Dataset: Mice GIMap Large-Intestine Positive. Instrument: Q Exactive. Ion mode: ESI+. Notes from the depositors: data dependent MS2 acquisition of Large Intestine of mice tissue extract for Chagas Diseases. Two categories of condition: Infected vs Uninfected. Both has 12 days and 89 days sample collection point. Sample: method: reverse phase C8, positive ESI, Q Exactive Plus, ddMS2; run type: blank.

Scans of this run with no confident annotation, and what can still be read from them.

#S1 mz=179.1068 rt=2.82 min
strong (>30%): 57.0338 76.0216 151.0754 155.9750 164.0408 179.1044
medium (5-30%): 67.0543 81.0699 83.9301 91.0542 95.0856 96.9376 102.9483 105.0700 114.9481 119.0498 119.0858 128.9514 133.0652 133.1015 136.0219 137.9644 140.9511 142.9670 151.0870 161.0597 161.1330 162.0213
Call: Likely formula C11H14O2 ([M+H]+, ion C11H15O2+).

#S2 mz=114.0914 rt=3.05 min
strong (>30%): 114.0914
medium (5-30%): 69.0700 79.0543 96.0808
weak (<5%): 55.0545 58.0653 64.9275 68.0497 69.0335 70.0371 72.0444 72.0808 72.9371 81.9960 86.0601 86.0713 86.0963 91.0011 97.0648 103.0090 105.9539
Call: Tentatively Caprolactam, OC1=NCCCCC1 (C6H11NO, [M+H]+). (p = 0.65).
Candidates, with the chance of each: Caprolactam, OC1=NCCCCC1 as [M+H]+ (0.65) | Aminocaproic acid, NCCCCCC(=O)O as [M+H-H2O]+ (0.04) | none of these (0.31)
Peak formulas, by exact mass: 55.0545 C4H7+ (C2H5NO lost) | 58.0653 C3H8N+ (C3H4O lost) | 68.0497 C4H6N+ (C2H6O lost) | 69.0335 C4H5O+ (C2H7N lost) | 69.0700 C5H9+ (CH3NO lost) | 72.0444 C3H6NO+ (C3H6 lost) | 72.0808 C4H10N+ (C2H2O lost) | 79.0543 C6H7+ (H2O + NH3 lost) | 86.0601 C4H8NO+ (C2H4 lost) | 86.0963 C5H12N+ (CO lost) | 96.0808 C6H10N+ (H2O lost) | 97.0648 C6H9O+ (NH3 lost) | 114.0914 C6H12NO+ (precursor)

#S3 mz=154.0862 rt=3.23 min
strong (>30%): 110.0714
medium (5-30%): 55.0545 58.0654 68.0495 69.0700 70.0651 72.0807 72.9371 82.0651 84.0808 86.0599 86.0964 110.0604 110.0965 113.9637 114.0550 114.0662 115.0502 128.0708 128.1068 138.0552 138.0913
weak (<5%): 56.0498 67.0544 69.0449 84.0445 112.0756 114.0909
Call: Ion formula probably C8H12NO2+.

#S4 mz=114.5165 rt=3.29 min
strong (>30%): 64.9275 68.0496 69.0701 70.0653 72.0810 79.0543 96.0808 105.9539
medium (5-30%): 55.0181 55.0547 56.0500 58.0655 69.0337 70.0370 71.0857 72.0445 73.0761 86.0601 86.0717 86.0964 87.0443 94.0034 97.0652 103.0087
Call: No formula scored well. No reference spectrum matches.

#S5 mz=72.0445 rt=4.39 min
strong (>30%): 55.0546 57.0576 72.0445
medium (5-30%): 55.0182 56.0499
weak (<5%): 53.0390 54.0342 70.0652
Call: Composition C3H6NO+; not identified further.

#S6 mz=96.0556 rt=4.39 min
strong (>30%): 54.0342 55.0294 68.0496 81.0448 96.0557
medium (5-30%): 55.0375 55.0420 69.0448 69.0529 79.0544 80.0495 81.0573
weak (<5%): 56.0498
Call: Ion formula probably C4H6N3+.

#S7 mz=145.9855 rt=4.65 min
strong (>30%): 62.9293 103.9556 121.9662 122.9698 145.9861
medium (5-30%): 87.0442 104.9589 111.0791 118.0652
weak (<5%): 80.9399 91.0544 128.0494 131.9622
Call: Likely inorganic or metal-containing ion. (p = 0.80)

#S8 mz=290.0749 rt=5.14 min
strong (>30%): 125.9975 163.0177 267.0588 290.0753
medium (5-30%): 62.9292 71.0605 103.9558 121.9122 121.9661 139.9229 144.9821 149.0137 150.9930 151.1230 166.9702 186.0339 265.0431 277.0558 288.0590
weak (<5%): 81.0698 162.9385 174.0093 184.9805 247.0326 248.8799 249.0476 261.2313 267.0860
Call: Low-mass fragments fit 71.0605 C3H7N2+. No formula scored well. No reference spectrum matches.
